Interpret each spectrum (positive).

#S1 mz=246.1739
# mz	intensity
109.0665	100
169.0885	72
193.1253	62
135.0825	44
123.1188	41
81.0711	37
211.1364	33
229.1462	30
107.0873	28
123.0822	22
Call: Neutral losses: NH3 to 229.1462, H2O + NH3 to 211.1364. Small ions: 81.0711 C6H9+. tR 4.8 min.

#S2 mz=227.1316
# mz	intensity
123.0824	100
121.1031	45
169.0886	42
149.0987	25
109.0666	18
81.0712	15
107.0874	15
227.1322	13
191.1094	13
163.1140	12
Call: Neutral losses: 2 H2O to 191.1094, CH2O2 + H2O to 163.1140. Small ions: 81.0712 C6H9+. tR 4.8 min.

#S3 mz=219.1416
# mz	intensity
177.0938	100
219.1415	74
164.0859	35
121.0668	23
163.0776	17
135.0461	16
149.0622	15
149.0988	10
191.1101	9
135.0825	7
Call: Neutral losses: C3H6 to 177.0938, C4H8 to 163.0776. Formula candidates: C11H23O2S+, score 0.34. tR 4.7 min.

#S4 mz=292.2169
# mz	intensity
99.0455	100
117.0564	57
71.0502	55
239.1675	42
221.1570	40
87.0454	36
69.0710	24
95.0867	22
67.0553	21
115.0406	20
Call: Small ions: 87.0454 C4H7O2+, 71.0502 C4H7O+, 69.0710 C5H9+, 67.0553 C5H7+. tR 4.8 min.

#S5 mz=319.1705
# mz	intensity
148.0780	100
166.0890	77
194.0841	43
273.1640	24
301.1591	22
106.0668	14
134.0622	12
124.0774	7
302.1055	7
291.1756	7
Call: Neutral losses: H2O to 301.1591, CH2O2 to 273.1640. tR 4.8 min.

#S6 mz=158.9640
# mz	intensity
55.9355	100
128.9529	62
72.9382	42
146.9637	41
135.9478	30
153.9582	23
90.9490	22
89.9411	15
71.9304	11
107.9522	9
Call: Likely inorganic or metal-containing ion. tR 4.8 min.

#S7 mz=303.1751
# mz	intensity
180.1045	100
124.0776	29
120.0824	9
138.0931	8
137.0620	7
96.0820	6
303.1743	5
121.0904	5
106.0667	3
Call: Small ions: 96.0820 C6H10N+. Formula candidates: C14H27N2O3S+, score 0.14. tR 4.6 min.

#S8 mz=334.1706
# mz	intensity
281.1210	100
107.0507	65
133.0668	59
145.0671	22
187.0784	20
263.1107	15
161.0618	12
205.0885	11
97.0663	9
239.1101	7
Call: Best ion formula, uncertain: C15H28NO5S+. The call may need more than this one scan. tR 4.5 min.
Assigned peaks: 97.0663 = C6H9O+; 107.0507 = C7H7O+; 145.0671 = C7H13OS+; 187.0784 = C9H15O2S+; 205.0885 = C9H17O3S+; 239.1101 = C13H19O2S+ (C2H9NO3 lost); 263.1107 = C15H19O2S+ (H9NO3 lost); 281.1210 = C15H21O3S+ (2 H2O + NH3 lost)

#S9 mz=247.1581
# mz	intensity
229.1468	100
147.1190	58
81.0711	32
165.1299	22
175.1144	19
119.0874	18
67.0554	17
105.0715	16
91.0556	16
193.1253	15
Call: Neutral losses: H2O to 229.1468, 3 H2O to 193.1253. Small ions: 81.0711 C6H9+, 67.0554 C5H7+. tR 4.7 min.

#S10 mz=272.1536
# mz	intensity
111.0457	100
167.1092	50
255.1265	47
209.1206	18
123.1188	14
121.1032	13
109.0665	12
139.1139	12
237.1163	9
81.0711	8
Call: Neutral losses: NH3 to 255.1265. Small ions: 109.0665 C7H9O+, 81.0711 C6H9+. tR 4.5 min.

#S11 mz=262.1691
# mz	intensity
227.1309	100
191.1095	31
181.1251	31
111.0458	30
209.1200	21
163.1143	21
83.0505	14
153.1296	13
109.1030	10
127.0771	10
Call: Neutral losses: H2O + NH3 to 227.1309. Small ions: 83.0505 C5H7O+. tR 4.9 min.

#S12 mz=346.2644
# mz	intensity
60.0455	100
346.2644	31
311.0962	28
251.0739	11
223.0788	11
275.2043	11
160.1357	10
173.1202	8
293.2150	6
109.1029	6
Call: Small ions: 60.0455 C2H6NO+. tR 5.0 min.

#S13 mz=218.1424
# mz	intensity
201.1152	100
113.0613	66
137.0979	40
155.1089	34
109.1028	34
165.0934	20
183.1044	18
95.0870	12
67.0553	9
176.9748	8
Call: Neutral losses: NH3 to 201.1152, H2O + NH3 to 183.1044. Small ions: 109.1028 C8H13+, 95.0870 C7H11+, 67.0553 C5H7+. tR 4.6 min.

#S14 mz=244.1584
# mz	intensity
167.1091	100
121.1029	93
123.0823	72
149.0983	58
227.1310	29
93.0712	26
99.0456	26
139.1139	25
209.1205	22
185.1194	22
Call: Neutral losses: NH3 to 227.1310, H2O + NH3 to 209.1205. Small ions: 93.0712 C7H9+. tR 4.7 min.

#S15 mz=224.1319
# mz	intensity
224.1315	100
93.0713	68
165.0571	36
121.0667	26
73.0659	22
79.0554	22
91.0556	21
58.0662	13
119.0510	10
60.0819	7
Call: Neutral losses: C3H9N to 165.0571. Small ions: 73.0659 C4H9O+, 60.0819 C3H10N+, 58.0662 C3H8N+. tR 4.7 min.

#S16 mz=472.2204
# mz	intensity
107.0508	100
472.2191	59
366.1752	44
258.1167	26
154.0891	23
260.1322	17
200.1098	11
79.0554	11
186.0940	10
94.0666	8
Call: Ion formula C22H34NO10+; adduct and structure open. This scan alone may not settle the call. tR 4.8 min.

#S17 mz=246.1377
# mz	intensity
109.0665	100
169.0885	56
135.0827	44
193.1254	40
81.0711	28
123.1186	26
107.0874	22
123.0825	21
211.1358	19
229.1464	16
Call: Small ions: 81.0711 C6H9+. tR 4.8 min.

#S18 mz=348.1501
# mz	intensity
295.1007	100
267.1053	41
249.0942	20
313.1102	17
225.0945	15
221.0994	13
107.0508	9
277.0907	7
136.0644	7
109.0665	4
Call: No confident match or formula. tR 4.6 min.

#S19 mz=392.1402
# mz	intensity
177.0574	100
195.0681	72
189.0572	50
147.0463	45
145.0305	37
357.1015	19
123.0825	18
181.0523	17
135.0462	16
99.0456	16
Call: Neutral losses: H2O + NH3 to 357.1015. Small ions: 99.0456 C5H7O2+. tR 4.8 min.

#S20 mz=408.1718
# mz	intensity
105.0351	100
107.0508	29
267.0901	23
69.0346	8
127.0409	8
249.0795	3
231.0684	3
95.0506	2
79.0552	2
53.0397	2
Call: Small ions: 69.0346 C4H5O+. Formula candidates: C26H22N3O2+, score 0.29. tR 5.0 min.

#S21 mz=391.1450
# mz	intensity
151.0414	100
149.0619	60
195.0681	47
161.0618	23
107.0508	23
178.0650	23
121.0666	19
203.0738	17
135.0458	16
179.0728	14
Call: Formula candidates: C18H23N4O4S+, score 0.13. tR 4.7 min.

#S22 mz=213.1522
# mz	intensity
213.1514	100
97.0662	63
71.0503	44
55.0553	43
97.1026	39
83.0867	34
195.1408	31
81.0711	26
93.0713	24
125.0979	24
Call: Neutral losses: H2O to 195.1408. tR 4.8 min.

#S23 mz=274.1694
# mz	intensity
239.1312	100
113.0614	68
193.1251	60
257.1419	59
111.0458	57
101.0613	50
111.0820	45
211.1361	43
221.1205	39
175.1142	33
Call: Neutral losses: NH3 to 257.1419, H2O + NH3 to 239.1312. Small ions: 111.0820 C7H11O+. tR 4.6 min.

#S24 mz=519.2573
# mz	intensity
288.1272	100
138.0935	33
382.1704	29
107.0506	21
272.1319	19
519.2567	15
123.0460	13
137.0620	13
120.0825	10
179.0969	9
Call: Best ion formula, uncertain: C24H40KN4O6+. Another ion of the same compound would help confirm this. Much of the strong signal is not assigned to this ion. tR 4.6 min.

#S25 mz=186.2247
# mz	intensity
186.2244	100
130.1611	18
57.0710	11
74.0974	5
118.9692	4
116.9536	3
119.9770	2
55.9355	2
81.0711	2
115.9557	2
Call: Neutral losses: C4H8 to 130.1611. Small ions: 57.0710 C4H9+. tR 4.9 min.

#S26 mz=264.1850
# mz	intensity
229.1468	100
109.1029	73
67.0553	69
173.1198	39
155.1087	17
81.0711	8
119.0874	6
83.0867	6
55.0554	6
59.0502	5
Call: Neutral losses: H2O + NH3 to 229.1468, C3H9NO2 to 173.1198. Small ions: 83.0867 C6H11+, 55.0554 C4H7+. tR 4.8 min.

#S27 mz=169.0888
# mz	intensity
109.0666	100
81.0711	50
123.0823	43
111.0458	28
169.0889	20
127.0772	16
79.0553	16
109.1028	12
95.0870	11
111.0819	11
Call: Neutral losses: C2H2O to 127.0772, CH2O2 to 123.0823, C2H4O2 to 109.0666, C2H2O3 to 95.0870. Small ions: 111.0819 C7H11O+, 109.1028 C8H13+, 95.0870 C7H11+, 81.0711 C6H9+, 79.0553 C6H7+. tR 4.6 min.

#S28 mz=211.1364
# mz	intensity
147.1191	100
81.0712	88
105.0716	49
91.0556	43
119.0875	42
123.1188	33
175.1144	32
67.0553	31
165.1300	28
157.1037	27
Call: Neutral losses: 2 H2O to 175.1144, CH2O2 to 165.1300, 3 H2O to 157.1037, CH2O2 + H2O to 147.1191. tR 4.7 min.

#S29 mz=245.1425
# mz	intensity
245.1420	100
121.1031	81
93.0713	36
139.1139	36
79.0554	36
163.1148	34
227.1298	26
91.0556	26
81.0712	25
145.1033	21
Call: Small ions: 93.0713 C7H9+, 81.0712 C6H9+, 79.0554 C6H7+. tR 4.7 min.

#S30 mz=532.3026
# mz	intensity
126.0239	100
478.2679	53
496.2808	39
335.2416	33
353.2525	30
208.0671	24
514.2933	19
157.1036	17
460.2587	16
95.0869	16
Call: Neutral losses: H2O to 514.2933, 2 H2O to 496.2808, 3 H2O to 478.2679. Small ions: 95.0869 C7H11+. tR 4.8 min.

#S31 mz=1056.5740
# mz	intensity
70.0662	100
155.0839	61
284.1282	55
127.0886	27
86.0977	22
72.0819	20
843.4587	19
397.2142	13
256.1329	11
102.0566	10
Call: Small ions: 86.0977 C5H12N+, 72.0819 C4H10N+, 70.0662 C4H8N+. Often a marker: 86.0977 (leucine or isoleucine immonium), 70.0662 (proline immonium); isomers are possible. tR 4.5 min.

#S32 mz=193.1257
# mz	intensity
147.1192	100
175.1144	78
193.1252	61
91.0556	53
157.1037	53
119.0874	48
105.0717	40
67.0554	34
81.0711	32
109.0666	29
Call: Neutral losses: H2O to 175.1144, 2 H2O to 157.1037, CH2O2 to 147.1192. Formula candidates: C9H21O2S+, score 0.28. tR 4.7 min.

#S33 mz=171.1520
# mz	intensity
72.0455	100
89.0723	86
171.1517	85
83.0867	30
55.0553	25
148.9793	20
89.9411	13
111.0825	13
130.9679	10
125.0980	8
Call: Small ions: 89.0723 C3H9N2O+, 83.0867 C6H11+, 72.0455 C3H6NO+, 55.0553 C4H7+. tR 4.9 min.

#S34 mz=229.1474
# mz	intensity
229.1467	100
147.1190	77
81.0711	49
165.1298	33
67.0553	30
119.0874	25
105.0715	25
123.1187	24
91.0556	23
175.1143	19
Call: Neutral losses: 3 H2O to 175.1143, CH2O2 + H2O to 165.1298. Small ions: 81.0711 C6H9+, 67.0553 C5H7+. tR 4.7 min.

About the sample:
Species: Mus musculus
MS platform: Q Exactive
Project: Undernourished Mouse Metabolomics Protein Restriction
